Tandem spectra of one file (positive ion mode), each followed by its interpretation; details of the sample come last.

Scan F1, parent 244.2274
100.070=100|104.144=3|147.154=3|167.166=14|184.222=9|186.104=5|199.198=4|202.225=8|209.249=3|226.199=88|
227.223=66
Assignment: Tentative composition C14H30NO2+. RT 245 s.

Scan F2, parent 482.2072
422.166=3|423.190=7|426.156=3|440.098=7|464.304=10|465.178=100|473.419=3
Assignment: No confident match or formula. RT 248 s.

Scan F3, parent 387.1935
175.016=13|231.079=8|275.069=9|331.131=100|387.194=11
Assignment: Neutral losses: C4H8 to 331.131. Tentative formulas, best first: C19H32O6P+ (score 0.40, explains 100%). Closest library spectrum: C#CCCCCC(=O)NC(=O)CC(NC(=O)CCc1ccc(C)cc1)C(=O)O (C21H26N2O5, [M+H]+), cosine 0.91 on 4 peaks; too weak to name it. RT 251 s.

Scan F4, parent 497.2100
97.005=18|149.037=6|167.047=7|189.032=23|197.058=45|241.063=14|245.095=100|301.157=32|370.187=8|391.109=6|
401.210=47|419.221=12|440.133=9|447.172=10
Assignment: Tentative composition C21H39O9P2+. Confidence 0.51. RT 254 s.
Peak assignments: 447.172 = C20H33O7P2+; 401.210 = C20H34O6P+; 301.157 = C15H26O4P+; 197.058 = C6H14O5P+; 189.032 = C7H10O4P+; 167.047 = C5H12O4P+; 149.037 = C5H10O3P+; 97.005 = CH6O3P+

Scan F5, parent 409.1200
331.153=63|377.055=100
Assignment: Reads as metal adduct ion. A better scan would help confirm this. Confidence 0.79. RT 256 s.

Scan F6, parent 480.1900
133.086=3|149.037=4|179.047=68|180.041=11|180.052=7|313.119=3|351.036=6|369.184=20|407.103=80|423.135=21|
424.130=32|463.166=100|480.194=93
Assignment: Neutral losses: NH3 to 463.166, C4H8 to 424.130. Tentative formulas, best first: C27H27N3NaO4+ (score 0.17, explains 94%). RT 259 s.

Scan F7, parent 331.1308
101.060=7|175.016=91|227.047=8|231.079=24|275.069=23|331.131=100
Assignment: Tentative composition C15H24O6P+. Confidence 0.50. RT 259 s.
Candidates for C15H23O6P [M+H]+, with the chance of each: CCCCOP(=O)(OCC1(CO)COC1)Oc1ccccc1 (in silico) (15%); not listed (85%)
Peak assignments: 331.131 = precursor; 275.069 = C11H16O6P+; 231.079 = C10H16O4P+; 227.047 = C10H12O4P+; 175.016 = C6H8O4P+; 101.060 = C5H9O2+

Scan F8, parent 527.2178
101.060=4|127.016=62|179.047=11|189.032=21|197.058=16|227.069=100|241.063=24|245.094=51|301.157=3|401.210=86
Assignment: C22H41O10P2+; most likely C22H40O10P2 as [M+H]+. No structure assigned. Confidence 0.81. RT 264 s.
Candidates for C22H40O10P2 [M+H]+, with the chance of each: COP(=O)(OC)OCC(CO)(CO)COP(=O)(OC)Oc1ccc(C(C)(C)C)cc1C(C)(C)C (in silico) (14%); not listed (86%)
Peak assignments: 401.210 = C20H34O6P+; 227.069 = C7H16O6P+; 197.058 = C6H14O5P+; 189.032 = C7H10O4P+; 179.047 = C6H12O4P+; 127.016 = C2H8O4P+

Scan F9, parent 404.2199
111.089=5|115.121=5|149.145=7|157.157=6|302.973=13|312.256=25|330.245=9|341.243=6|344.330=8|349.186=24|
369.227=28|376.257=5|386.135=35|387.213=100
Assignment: Tentative composition C22H26N7O+. A better scan would help confirm this. RT 274 s.

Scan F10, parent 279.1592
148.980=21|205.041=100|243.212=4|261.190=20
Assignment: Ion formula C16H23O4+; adduct and structure open. A better scan would help confirm this. Some main peaks are unassigned, so the spectrum may be mixed. RT 289 s.

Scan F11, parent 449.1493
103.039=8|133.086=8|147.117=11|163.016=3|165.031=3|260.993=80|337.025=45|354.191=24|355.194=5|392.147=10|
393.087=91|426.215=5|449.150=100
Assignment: Neutral losses: C4H8 to 393.087. Small ions: 147.117 C11H15+, 103.039 C4H7O3+. RT 290 s.

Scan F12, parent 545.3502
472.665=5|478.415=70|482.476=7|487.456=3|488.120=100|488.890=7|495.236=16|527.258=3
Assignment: Tentative composition C31H50N2O4P+. Another ion of the same compound would help confirm this. Some main peaks are unassigned, so the spectrum may be mixed. RT 296 s.

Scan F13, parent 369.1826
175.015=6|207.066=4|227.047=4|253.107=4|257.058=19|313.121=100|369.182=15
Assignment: Tentative composition C21H25N2O4+. Confidence 0.73. RT 297 s.
Peak assignments: 369.182 = precursor; 313.121 = C17H17N2O4+; 257.058 = C13H9N2O4+; 207.066 = C11H11O4+

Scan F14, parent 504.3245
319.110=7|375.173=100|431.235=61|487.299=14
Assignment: [M+NH4]+ of C29H43O4P; best candidate, uncertain: CC(C)(C)c1cc2c(c(C(C)(C)C)c1)OP(=O)(O)Oc1c(cc(C(C)(C)C)cc1C(C)(C)C)C2. Confidence 0.62. RT 301 s.
Candidates for C29H43O4P [M+NH4]+, with the chance of each: CC(C)(C)c1cc2c(c(C(C)(C)C)c1)OP(=O)(O)Oc1c(cc(C(C)(C)C)cc1C(C)(C)C)C2 (62%); not listed (38%)
Peak assignments: 487.299 = C29H44O4P+; 431.235 = C25H36O4P+; 375.173 = C21H28O4P+; 319.110 = C17H20O4P+

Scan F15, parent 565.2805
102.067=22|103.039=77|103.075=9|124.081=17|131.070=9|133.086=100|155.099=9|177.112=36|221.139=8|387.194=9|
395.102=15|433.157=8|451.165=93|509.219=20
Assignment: Neutral losses: C4H8 to 509.219. Small ions: 103.039 C4H7O3+. RT 302 s.

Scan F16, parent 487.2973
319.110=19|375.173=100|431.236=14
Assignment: [M+H]+ of C29H43O4P; best candidate, uncertain: CC(C)(C)c1cc2c(c(C(C)(C)C)c1)OP(=O)(O)Oc1c(cc(C(C)(C)C)cc1C(C)(C)C)C2. Confidence 0.54. RT 303 s.
Candidates for C29H43O4P [M+H]+, with the chance of each: CC(C)(C)c1cc2c(c(C(C)(C)C)c1)OP(=O)(O)Oc1c(cc(C(C)(C)C)cc1C(C)(C)C)C2 (54%); CC(C)(C)c1ccc2c(C(C)(C)C)c1Cc1c(C(C)(C)C)ccc(c1C(C)(C)C)OP(=O)(O)O2 (4%); COP1(=O)Oc2c(cc(C(C)(C)C)cc2C(C)(C)C)-c2cc(C(C)(C)C)cc(C(C)(C)C)c2O1 (4%); CC(C)(C)c1cc2c(c(C(C)(C)C)c1)Cc1c(cc(C(C)(C)C)cc1C(C)(C)C)OP(=O)(O)O2 (4%); not listed (34%)
Peak assignments: 431.236 = C25H36O4P+; 375.173 = C21H28O4P+; 319.110 = C17H20O4P+

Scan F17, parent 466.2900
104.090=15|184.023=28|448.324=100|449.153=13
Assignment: Ion formula C22H45NO7P+; adduct and structure open. A better scan would help confirm this. Some main peaks are unassigned, so the spectrum may be mixed. RT 308 s.

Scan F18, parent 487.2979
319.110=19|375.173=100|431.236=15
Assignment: [M+H]+ of C29H43O4P; best candidate, uncertain: CC(C)(C)c1cc2c(c(C(C)(C)C)c1)OP(=O)(O)Oc1c(cc(C(C)(C)C)cc1C(C)(C)C)C2. Likely class: Organic phosphoric acids and derivatives. Confidence 0.54. RT 331 s.
Candidates for C29H43O4P [M+H]+, with the chance of each: CC(C)(C)c1cc2c(c(C(C)(C)C)c1)OP(=O)(O)Oc1c(cc(C(C)(C)C)cc1C(C)(C)C)C2 (54%); CC(C)(C)c1ccc2c(C(C)(C)C)c1Cc1c(C(C)(C)C)ccc(c1C(C)(C)C)OP(=O)(O)O2 (4%); COP1(=O)Oc2c(cc(C(C)(C)C)cc2C(C)(C)C)-c2cc(C(C)(C)C)cc(C(C)(C)C)c2O1 (4%); CC(C)(C)c1cc2c(c(C(C)(C)C)c1)Cc1c(cc(C(C)(C)C)cc1C(C)(C)C)OP(=O)(O)O2 (4%); not listed (34%)
Peak assignments: 431.236 = C25H36O4P+; 375.173 = C21H28O4P+; 319.110 = C17H20O4P+

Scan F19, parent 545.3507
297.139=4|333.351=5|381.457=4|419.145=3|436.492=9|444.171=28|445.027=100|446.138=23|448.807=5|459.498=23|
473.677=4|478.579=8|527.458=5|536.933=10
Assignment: Tentative composition C31H50N2O4P+. Another ion of the same compound would help confirm this. Some main peaks are unassigned, so the spectrum may be mixed. RT 334 s.

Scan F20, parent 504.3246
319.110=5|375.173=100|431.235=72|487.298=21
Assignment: Tentative composition C29H47NO4P+. Confidence 0.59. RT 338 s.
Candidates for C29H43O4P [M+NH4]+, with the chance of each: CC(C)(C)c1cc2c(c(C(C)(C)C)c1)OP(=O)(O)Oc1c(cc(C(C)(C)C)cc1C(C)(C)C)C2 (47%); not listed (53%)
Peak assignments: 487.298 = C29H44O4P+; 431.235 = C25H36O4P+; 375.173 = C21H28O4P+; 319.110 = C17H20O4P+

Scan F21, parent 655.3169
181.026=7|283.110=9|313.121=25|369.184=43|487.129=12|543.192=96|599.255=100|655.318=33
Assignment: Neutral losses: C4H8 to 599.255. Tentative formulas, best first: C40H44N2NaO5+ (score 0.21, explains 100%). RT 341 s.

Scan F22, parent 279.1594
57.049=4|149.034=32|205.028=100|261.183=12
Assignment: Ion formula C16H23O4+; adduct and structure open. A better scan would help confirm this. Some main peaks are unassigned, so the spectrum may be mixed. RT 355 s.

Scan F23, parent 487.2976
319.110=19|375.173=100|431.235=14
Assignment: [M+H]+ of C29H43O4P; best candidate, uncertain: CC(C)(C)c1cc2c(c(C(C)(C)C)c1)OP(=O)(O)Oc1c(cc(C(C)(C)C)cc1C(C)(C)C)C2. Likely class: Organic phosphoric acids and derivatives. Confidence 0.54. RT 358 s.
Candidates for C29H43O4P [M+H]+, with the chance of each: CC(C)(C)c1cc2c(c(C(C)(C)C)c1)OP(=O)(O)Oc1c(cc(C(C)(C)C)cc1C(C)(C)C)C2 (54%); CC(C)(C)c1ccc2c(C(C)(C)C)c1Cc1c(C(C)(C)C)ccc(c1C(C)(C)C)OP(=O)(O)O2 (4%); COP1(=O)Oc2c(cc(C(C)(C)C)cc2C(C)(C)C)-c2cc(C(C)(C)C)cc(C(C)(C)C)c2O1 (4%); CC(C)(C)c1cc2c(c(C(C)(C)C)c1)Cc1c(cc(C(C)(C)C)cc1C(C)(C)C)OP(=O)(O)O2 (4%); not listed (34%)
Peak assignments: 431.235 = C25H36O4P+; 375.173 = C21H28O4P+; 319.110 = C17H20O4P+

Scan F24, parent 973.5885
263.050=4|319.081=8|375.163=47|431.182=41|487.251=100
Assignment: Tentative composition C58H87O8P2+. A better scan would help confirm this. Confidence 0.82. RT 359 s.
Candidates for C29H43O4P [2M+H]+, with the chance of each: CC(C)(C)c1cc2c(c(C(C)(C)C)c1)OP(=O)(O)Oc1c(cc(C(C)(C)C)cc1C(C)(C)C)C2 (30%); not listed (70%)

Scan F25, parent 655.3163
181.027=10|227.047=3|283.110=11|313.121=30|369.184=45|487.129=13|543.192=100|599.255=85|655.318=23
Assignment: Neutral losses: C4H8 to 599.255. Tentative formulas, best first: C40H44N2NaO5+ (score 0.28, explains 100%). RT 367 s.

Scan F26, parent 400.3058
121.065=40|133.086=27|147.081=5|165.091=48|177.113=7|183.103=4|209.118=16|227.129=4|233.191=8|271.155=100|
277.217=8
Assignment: [M+NH4]+ of C22H38O5; best candidate, uncertain: Triton X-45(n=4), CC(C)(C)CC(C)(C)c1ccc(OCCOCCOCCOCCO)cc1. Confidence 0.62. RT 372 s.
Candidates for C22H38O5 [M+NH4]+, with the chance of each: Triton X-45(n=4), CC(C)(C)CC(C)(C)c1ccc(OCCOCCOCCOCCO)cc1 (62%); CCCCCC(C)(C)c1ccc(OCCOCCOCCOCCO)cc1 (4%); not listed (34%)
Peak assignments: 271.155 = C14H23O5+; 209.118 = C12H17O3+; 183.103 = C10H15O3+; 165.091 = C10H13O2+; 147.081 = C10H11O+; 121.065 = C8H9O+

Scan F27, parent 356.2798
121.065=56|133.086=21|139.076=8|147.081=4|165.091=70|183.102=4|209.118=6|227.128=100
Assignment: Tentatively CC(C)(C)CC(C)(C)c1ccc(OCCOCCOCCO)cc1 or a related isomer (C20H34O4, [M+NH4]+). Likely class: Benzene and substituted derivatives. Confidence 0.52. RT 378 s.
Candidates for C20H34O4 [M+NH4]+, with the chance of each: CC(C)(C)CC(C)(C)c1ccc(OCCOCCOCCO)cc1 (44%); CCCCCC(C)(C)c1ccc(OCCOCCOCCO)cc1 (6%); not listed (50%)
Peak assignments: 227.128 = C12H19O4+; 165.091 = C10H13O2+; 147.081 = C10H11O+; 139.076 = C8H11O2+; 121.065 = C8H9O+

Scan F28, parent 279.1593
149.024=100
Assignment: C16H23O4+; most likely C16H22O4 as [M+H]+. No structure assigned. Likely class: Benzene and substituted derivatives. Confidence 0.86. RT 414 s.
Candidates for C16H22O4 [M+H]+, with the chance of each: Octyl hydrogen phthalate, CCCCCCCCOC(=O)c1ccccc1C(=O)O (30%); Diisobutyl phthalate, CC(C)COC(=O)c1ccccc1C(=O)OCC(C)C (5%); Dibutyl phthalate, CCCCOC(=O)c1ccccc1C(=O)OCCCC (4%); not listed (61%)
Peak assignments: 149.024 = C8H5O3+

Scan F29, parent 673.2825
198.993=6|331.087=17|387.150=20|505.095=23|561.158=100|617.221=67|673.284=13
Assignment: Neutral losses: C4H8 to 617.221. Tentative formulas, best first: C35H45O13+ (score 0.14, explains 94%). RT 415 s.

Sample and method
Organism: Homo sapiens
Acquired on: LTQ Velos ETD
Material: cerebrospinal fluid
Method: LC-MS/MS lipidomics, positive mode
Clinical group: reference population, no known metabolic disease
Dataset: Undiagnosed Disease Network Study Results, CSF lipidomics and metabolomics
